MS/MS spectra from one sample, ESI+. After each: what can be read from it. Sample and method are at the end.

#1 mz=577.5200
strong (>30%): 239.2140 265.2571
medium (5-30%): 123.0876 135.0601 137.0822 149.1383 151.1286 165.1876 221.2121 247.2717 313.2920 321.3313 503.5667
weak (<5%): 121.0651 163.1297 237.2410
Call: Tentative composition C37H69O4+. A better scan would help confirm this. Some main peaks are unassigned, so the spectrum may be mixed. Retention time: 28.3 min.

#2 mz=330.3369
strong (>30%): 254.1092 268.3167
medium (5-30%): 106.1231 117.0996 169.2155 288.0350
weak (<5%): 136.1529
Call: Tentative composition C20H44NO2+. Some main peaks are unassigned, so the spectrum may be mixed. Retention time: 28.3 min.

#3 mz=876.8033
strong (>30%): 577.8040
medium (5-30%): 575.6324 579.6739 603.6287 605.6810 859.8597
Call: Tentative composition C55H106NO6+. Retention time: 28.3 min.

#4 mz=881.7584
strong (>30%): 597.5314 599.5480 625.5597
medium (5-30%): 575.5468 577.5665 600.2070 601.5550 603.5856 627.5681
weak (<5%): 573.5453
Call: Ion formula C55H102NaO6+; adduct and structure open. A better scan would help confirm this. Retention time: 28.3 min.

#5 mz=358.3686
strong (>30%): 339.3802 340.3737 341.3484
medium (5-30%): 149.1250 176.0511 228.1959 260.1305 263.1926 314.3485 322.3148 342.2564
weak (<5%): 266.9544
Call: Tentative composition C22H48NO2+. Retention time: 28.3 min.

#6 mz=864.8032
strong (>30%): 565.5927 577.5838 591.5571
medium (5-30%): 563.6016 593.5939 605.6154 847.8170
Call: Tentative composition C54H106NO6+. Retention time: 28.4 min.

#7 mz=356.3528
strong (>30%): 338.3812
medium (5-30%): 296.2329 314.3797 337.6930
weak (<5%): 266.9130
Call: Ion formula C22H46NO2+; adduct and structure open. Some main peaks are unassigned, so the spectrum may be mixed. Retention time: 28.4 min.

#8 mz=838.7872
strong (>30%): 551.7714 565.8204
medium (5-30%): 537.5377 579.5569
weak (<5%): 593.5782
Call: Ion formula C52H104NO6+; adduct and structure open. Some main peaks are unassigned, so the spectrum may be mixed. Retention time: 28.4 min.

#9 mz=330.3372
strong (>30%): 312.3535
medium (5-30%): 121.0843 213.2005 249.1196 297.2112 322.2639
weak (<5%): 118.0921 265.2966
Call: Tentative composition C20H44NO2+. Some main peaks are unassigned, so the spectrum may be mixed. Retention time: 28.5 min.

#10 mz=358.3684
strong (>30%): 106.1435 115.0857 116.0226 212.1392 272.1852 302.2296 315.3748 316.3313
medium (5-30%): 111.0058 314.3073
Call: Tentative composition C22H48NO2+. Retention time: 28.5 min.

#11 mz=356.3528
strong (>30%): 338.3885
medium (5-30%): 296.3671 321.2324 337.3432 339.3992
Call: Ion formula C22H46NO2+; adduct and structure open. Some main peaks are unassigned, so the spectrum may be mixed. Retention time: 28.5 min.

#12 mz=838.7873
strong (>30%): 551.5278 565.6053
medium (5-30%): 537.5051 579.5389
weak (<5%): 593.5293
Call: Ion formula C52H104NO6+; adduct and structure open. Retention time: 28.5 min.

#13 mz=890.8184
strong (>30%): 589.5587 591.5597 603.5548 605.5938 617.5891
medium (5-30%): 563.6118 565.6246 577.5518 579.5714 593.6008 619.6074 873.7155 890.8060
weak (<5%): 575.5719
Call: Tentative composition C56H108NO6+. Confidence 0.64. Retention time: 28.6 min.
Peak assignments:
617.5891 = C41H77O3+
589.5587 = C39H73O3+
579.5714 = C38H75O3+

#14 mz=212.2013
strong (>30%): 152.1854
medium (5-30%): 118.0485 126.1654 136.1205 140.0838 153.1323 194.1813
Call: Tentative composition C13H26NO+. Some main peaks are unassigned, so the spectrum may be mixed. Retention time: 28.6 min.

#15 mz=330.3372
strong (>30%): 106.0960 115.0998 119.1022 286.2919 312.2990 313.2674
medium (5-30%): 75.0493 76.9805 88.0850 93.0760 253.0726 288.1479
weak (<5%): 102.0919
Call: Tentative composition C20H44NO2+. Some main peaks are unassigned, so the spectrum may be mixed. Retention time: 28.6 min.

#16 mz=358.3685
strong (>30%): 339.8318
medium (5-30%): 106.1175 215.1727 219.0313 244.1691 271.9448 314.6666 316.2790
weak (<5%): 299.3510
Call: Tentative composition C22H48NO2+. Retention time: 28.6 min.

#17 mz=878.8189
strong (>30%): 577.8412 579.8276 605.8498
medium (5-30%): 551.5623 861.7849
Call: Tentative composition C55H108NO6+. Some main peaks are unassigned, so the spectrum may be mixed. Retention time: 28.6 min.

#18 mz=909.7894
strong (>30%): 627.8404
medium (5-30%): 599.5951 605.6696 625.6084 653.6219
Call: Ion formula C57H106NaO6+; adduct and structure open. A better scan would help confirm this. Retention time: 28.7 min.

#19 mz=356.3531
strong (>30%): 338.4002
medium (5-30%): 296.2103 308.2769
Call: Ion formula C22H46NO2+; adduct and structure open. Some main peaks are unassigned, so the spectrum may be mixed. Retention time: 28.7 min.

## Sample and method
Organism or sample type: Homo sapiens
Acquired on: LTQ Orbitrap Velos
Run details: material: cells; treatment: viral protein NSP4 plasmid; strain: HEK293T; time: 48 h
Title: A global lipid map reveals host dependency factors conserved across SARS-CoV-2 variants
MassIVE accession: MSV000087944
